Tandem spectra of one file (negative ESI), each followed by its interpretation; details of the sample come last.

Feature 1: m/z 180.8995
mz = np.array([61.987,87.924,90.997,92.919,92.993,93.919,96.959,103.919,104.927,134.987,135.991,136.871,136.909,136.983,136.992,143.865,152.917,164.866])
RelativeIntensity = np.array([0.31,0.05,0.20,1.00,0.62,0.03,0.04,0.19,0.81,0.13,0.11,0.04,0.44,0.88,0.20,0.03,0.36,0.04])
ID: Reads as inorganic or metal-containing ion. The spectrum may be mixed. RT = 1031 s Energy setting: 30.

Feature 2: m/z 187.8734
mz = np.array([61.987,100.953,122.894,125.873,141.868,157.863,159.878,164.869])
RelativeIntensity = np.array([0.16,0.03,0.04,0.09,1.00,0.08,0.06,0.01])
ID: Reads as inorganic or metal-containing ion. The spectrum may be mixed. RT = 1031 s Energy setting: 30.

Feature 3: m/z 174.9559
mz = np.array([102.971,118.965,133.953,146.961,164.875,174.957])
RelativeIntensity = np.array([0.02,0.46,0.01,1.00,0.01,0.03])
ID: Reads as inorganic or metal-containing ion. RT = 1032 s Energy setting: 30.

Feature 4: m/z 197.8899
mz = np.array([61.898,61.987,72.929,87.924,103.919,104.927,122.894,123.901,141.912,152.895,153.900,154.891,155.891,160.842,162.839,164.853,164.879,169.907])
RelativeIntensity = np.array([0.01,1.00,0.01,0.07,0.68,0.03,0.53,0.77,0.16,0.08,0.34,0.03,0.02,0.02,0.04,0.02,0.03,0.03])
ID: Reads as inorganic or metal-containing ion. RT = 1032 s Energy setting: 30.

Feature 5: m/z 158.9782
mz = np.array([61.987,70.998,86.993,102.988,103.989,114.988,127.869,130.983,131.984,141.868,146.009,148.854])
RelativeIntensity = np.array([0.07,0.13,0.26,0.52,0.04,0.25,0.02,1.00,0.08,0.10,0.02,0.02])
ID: Mass differences fit CO to 130.983, CO2 to 114.988. No confident formula. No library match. RT = 1032 s Energy setting: 30.

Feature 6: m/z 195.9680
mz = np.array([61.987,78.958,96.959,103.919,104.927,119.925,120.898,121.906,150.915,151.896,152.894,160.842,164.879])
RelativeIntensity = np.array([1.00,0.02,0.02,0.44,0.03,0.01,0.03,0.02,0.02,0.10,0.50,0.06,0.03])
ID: Reads as inorganic or metal-containing ion. The spectrum may be mixed. RT = 1032 s Energy setting: 30.

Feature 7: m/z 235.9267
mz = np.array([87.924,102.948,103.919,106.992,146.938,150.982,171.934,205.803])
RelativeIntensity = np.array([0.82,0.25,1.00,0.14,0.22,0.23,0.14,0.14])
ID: Reads as inorganic or metal-containing ion. RT = 1032 s Energy setting: 30.

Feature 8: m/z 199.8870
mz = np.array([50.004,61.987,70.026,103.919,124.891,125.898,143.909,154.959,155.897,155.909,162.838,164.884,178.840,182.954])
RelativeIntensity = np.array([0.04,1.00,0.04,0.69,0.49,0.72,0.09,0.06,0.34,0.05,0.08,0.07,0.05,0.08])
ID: Reads as inorganic or metal-containing ion. The spectrum may be mixed. RT = 1033 s Energy setting: 30.

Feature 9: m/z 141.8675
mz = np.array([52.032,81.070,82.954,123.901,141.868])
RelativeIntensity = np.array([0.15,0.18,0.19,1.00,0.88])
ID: Reads as inorganic or metal-containing ion. RT = 1033 s Energy setting: 30.

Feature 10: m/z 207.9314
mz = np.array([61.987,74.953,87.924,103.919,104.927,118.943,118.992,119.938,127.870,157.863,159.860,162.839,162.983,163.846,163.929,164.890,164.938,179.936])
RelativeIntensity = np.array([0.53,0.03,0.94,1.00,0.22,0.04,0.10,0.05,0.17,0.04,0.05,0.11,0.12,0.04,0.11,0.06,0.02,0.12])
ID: Reads as inorganic or metal-containing ion. RT = 1033 s Energy setting: 30.

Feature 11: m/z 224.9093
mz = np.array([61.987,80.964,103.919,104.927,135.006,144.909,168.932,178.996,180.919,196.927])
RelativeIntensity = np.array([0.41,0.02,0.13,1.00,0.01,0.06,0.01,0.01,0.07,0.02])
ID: Reads as inorganic or metal-containing ion. RT = 1033 s Energy setting: 30.

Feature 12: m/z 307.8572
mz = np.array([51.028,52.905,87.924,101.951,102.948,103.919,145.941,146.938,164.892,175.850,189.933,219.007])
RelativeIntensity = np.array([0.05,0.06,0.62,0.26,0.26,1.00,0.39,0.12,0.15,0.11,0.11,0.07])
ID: Reads as inorganic or metal-containing ion. RT = 1034 s Energy setting: 30.

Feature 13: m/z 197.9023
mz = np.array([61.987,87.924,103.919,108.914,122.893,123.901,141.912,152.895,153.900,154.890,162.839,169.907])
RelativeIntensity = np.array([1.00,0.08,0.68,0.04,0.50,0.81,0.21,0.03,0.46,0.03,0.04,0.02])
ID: Reads as inorganic or metal-containing ion. The spectrum may be mixed. RT = 1034 s Energy setting: 30.

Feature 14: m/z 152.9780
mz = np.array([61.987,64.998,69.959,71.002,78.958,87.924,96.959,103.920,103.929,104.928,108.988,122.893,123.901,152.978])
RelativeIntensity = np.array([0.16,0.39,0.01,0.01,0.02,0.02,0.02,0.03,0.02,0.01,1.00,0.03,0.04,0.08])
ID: Reads as inorganic or metal-containing ion. RT = 1034 s Energy setting: 30.

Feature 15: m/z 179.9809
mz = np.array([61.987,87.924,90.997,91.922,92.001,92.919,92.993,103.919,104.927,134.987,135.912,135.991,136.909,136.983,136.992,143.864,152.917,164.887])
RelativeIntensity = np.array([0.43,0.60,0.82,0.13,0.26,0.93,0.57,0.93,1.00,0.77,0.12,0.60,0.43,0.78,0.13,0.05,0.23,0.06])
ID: Reads as inorganic or metal-containing ion. The spectrum may be mixed. RT = 1034 s Energy setting: 30.

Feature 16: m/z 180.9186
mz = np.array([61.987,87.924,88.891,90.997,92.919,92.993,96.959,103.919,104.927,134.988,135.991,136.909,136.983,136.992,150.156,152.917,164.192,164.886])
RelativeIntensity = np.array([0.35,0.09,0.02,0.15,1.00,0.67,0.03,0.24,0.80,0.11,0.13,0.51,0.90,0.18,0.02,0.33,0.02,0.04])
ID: Reads as inorganic or metal-containing ion. The spectrum may be mixed. RT = 1034 s Energy setting: 30.

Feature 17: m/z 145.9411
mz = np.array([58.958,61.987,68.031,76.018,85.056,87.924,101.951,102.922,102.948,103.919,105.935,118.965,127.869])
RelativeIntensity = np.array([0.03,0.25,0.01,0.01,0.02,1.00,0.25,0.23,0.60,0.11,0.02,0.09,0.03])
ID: Reads as inorganic or metal-containing ion. RT = 1034 s Energy setting: 30.

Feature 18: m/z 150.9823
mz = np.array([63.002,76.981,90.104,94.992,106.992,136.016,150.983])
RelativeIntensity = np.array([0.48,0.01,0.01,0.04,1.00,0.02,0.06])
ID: Mass differences fit CO2 to 106.992. Best ion formula, uncertain: C2H3N2O4S-. RT = 1035 s Energy setting: 30.

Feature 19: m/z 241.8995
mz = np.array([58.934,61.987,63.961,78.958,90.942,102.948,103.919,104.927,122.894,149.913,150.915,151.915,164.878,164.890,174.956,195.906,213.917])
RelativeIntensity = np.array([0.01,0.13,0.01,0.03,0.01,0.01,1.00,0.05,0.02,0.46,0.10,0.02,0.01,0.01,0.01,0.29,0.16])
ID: Reads as inorganic or metal-containing ion. RT = 1035 s Energy setting: 30.

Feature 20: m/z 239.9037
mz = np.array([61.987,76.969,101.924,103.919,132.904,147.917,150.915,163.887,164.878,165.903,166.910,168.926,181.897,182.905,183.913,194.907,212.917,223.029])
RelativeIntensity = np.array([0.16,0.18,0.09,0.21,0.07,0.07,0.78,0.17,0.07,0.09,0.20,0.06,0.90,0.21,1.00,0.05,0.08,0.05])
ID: Reads as inorganic or metal-containing ion. RT = 1035 s Energy setting: 30.

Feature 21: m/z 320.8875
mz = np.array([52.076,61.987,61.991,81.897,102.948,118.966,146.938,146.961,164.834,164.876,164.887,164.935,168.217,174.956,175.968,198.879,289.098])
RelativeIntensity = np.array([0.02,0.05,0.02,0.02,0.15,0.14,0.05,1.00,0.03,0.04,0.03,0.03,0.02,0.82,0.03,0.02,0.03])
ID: Reads as inorganic or metal-containing ion. RT = 1035 s Energy setting: 30.

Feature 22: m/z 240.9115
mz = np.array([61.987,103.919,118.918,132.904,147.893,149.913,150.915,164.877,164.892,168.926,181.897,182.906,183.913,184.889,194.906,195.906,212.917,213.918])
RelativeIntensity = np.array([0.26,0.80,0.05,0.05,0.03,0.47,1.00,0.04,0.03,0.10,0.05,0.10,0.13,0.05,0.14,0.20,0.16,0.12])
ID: Reads as inorganic or metal-containing ion. RT = 1035 s Energy setting: 30.

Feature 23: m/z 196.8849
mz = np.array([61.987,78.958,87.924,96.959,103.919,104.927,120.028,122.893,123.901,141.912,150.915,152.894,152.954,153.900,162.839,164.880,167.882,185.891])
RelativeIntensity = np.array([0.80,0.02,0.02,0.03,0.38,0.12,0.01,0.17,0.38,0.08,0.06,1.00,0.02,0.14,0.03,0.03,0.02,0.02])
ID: Reads as inorganic or metal-containing ion. RT = 1035 s Energy setting: 30.

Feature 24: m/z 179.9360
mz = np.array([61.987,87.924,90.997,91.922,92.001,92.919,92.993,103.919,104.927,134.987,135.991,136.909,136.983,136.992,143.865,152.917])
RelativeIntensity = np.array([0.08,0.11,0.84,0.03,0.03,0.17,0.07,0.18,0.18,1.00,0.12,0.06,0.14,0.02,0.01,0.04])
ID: Reads as inorganic or metal-containing ion. RT = 1035 s Energy setting: 30.

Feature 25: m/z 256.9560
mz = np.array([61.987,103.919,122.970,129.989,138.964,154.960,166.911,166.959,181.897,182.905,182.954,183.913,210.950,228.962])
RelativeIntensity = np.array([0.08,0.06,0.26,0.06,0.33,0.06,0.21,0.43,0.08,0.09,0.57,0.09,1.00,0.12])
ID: Reads as inorganic or metal-containing ion. RT = 1035 s Energy setting: 30.

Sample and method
MS platform: Thermo Q Exactive Orbitrap
Preparation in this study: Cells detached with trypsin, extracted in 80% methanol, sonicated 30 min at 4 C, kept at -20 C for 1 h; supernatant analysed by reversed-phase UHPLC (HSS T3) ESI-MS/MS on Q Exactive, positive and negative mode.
This injection: method: negative mode, reversed phase; run type: pooled QC; chromatography: Reversed phase; Acquity UPLC HSS T3 (150 x 2.1mm,1.8um); material: Cultured cells
Title: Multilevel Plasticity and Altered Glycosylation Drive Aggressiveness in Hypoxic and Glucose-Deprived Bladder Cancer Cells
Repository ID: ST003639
